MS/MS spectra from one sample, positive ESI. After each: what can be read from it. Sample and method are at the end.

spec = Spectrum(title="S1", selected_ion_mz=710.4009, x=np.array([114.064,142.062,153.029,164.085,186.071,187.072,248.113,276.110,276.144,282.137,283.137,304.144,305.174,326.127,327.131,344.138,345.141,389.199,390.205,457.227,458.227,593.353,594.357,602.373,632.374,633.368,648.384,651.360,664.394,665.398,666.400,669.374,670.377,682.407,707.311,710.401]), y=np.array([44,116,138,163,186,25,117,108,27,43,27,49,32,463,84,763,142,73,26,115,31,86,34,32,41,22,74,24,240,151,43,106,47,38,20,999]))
Mass differences fit CH2O2 to 664.394. By mass alone: 153.029 C6H5N2O3+. Elutes at 170 s.

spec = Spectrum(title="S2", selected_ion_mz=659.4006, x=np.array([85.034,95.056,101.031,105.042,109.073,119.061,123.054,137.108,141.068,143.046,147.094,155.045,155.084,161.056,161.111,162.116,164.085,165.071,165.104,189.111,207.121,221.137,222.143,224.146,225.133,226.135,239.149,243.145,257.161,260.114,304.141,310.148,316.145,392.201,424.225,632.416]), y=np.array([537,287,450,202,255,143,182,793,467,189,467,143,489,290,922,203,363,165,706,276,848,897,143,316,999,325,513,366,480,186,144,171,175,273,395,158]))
By mass alone: 155.045 C6H7N2O3+, 143.046 C5H7N2O3+, 119.061 C7H7N2+. Elutes at 170 s.

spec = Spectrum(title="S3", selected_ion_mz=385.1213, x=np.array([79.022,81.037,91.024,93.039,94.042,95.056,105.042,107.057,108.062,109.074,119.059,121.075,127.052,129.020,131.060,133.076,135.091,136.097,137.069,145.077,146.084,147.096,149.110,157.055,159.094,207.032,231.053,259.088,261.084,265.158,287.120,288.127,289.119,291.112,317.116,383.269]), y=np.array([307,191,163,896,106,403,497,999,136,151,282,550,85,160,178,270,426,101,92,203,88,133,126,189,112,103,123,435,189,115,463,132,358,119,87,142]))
By mass alone: 135.091 C8H11N2+, 133.076 C8H9N2+, 131.060 C8H7N2+. Elutes at 288 s.

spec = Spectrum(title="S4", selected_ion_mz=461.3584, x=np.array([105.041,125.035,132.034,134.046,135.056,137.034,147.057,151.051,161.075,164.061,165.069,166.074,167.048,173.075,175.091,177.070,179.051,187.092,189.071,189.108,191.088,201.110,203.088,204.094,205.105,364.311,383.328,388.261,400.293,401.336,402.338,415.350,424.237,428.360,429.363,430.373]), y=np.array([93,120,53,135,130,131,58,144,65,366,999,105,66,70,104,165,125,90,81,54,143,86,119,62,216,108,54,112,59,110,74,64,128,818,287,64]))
Mass differences fit C2H4O2 to 401.336. By mass alone: 134.046 C5H4N5+. Elutes at 339 s.

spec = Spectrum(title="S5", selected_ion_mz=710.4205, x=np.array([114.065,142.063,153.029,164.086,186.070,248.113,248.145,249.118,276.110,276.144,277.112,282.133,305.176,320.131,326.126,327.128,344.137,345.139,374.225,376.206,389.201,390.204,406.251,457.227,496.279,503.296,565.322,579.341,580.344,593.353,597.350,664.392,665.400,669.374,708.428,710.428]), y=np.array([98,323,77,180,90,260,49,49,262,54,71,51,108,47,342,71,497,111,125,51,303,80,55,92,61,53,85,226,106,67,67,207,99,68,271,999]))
Mass differences fit CH3NO to 665.400. By mass alone: 153.029 C6H5N2O3+. Elutes at 162 s.

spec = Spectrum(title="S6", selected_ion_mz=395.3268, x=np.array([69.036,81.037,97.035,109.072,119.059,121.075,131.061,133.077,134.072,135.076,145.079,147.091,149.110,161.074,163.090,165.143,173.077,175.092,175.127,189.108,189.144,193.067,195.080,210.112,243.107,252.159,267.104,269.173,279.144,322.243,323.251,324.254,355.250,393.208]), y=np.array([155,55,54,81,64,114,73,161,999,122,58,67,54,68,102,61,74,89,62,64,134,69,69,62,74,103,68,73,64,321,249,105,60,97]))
By mass alone: 147.091 C9H11N2+, 133.077 C8H9N2+. Elutes at 414 s.

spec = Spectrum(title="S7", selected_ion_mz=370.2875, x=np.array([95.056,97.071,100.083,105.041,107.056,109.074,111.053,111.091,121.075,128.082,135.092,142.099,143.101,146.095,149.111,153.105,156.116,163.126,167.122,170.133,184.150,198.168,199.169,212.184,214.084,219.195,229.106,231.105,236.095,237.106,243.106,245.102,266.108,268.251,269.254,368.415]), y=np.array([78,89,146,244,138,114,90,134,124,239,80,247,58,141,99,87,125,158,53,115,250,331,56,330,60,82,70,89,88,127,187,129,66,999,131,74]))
By mass alone: 128.082 C5H10N3O+. Elutes at 412 s.

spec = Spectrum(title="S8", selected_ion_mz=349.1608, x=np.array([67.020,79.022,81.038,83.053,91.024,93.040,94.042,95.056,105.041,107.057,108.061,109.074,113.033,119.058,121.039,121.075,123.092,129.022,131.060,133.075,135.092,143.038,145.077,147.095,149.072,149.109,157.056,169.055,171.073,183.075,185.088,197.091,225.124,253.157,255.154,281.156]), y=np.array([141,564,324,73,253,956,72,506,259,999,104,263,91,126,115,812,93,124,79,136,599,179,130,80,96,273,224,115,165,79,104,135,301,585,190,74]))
By mass alone: 131.060 C8H7N2+, 123.092 C7H11N2+. Elutes at 281 s.

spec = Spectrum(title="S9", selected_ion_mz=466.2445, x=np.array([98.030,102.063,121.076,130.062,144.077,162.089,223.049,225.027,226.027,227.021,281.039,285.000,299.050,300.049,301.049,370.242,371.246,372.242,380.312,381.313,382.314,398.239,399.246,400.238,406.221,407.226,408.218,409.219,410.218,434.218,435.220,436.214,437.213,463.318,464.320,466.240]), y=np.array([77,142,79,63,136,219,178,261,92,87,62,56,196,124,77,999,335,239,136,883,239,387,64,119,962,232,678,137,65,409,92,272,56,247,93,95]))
Mass differences fit CH4O to 434.218. By mass alone: 144.077 C5H10N3O2+, 121.076 C7H9N2+. Elutes at 286 s.

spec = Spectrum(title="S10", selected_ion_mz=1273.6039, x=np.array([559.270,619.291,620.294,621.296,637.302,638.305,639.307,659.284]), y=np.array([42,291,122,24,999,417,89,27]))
Ion formula probably C74H81N8O12+. Another ion of the same compound would help confirm this. Some main peaks are unassigned, so the spectrum may be mixed. Elutes at 339 s.

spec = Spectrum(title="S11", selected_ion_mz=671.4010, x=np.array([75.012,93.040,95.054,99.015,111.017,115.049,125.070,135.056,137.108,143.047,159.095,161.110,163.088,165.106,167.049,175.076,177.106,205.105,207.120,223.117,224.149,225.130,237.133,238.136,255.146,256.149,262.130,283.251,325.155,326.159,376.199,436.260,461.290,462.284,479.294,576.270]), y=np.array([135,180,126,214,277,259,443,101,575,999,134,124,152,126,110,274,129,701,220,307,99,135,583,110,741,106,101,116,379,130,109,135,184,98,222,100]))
By mass alone: 137.108 C8H13N2+. Elutes at 272 s.

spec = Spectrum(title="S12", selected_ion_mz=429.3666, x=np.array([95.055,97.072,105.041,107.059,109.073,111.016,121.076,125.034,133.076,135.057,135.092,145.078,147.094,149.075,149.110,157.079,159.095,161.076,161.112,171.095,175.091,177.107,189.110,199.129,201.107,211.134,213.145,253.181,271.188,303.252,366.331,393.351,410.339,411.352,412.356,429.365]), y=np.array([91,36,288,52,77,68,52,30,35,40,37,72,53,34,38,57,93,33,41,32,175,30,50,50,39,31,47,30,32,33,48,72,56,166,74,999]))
By mass alone: 135.092 C8H11N2+, 133.076 C8H9N2+, 121.076 C7H9N2+. Elutes at 369 s.

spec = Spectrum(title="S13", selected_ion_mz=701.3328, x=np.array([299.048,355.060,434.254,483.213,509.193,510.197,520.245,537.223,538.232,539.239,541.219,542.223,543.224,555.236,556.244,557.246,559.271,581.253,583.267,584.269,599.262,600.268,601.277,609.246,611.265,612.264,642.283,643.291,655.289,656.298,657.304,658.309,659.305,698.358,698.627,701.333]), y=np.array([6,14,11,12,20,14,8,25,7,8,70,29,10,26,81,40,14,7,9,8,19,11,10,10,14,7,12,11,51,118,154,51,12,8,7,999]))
Candidate ion formulas, none certain: C40H44F3N4O4+ (score 0.55, explains 91%). The first would be C40H43F3N4O4 as [M+H]+. Assuming C40H44F3N4O4+: fragments: 657.304 C38H40F3N4O3+, 655.289 C38H38F3N4O3+, 642.283 C39H39F3NO4+, 600.268 C35H36F2N3O4+, 584.269 C38H35FN3O2+, 510.197 C31H26F2N3O2+. Mass differences fit C2H6O to 655.289. Elutes at 385 s.

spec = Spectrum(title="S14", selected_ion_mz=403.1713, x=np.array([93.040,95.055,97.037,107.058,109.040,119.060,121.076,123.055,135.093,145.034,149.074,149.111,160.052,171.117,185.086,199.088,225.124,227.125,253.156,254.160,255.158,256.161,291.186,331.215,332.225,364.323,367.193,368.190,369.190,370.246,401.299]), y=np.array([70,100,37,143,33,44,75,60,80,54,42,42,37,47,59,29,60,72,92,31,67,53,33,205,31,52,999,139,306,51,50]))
By mass alone: 123.055 C6H7N2O+, 121.076 C7H9N2+. Elutes at 279 s.

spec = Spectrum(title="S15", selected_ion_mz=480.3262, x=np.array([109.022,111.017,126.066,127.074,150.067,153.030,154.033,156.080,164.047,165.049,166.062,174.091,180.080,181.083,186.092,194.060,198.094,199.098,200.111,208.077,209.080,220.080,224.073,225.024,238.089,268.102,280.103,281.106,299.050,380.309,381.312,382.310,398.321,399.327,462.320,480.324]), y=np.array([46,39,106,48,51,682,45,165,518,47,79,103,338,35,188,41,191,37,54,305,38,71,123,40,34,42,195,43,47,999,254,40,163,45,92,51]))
Candidate ion formulas, none certain: C26H46N3O3S+ (score 0.16, explains 65%). By mass alone: 153.030 C6H5N2O3+, 126.066 C5H8N3O+. Elutes at 278 s.

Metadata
Sample origin: Moorena bouillonii
Mass spectrometer: impact HD
Extract: dichloromethane-methanol (2:1)
Shrimp association: shrimp
Material: cyanobacterial biomass
Setting: Lakshadweep Islands
Latitude and longitude as deposited: 10.55 N, 72.62 E
Data set: Moorena bouillonii extracts
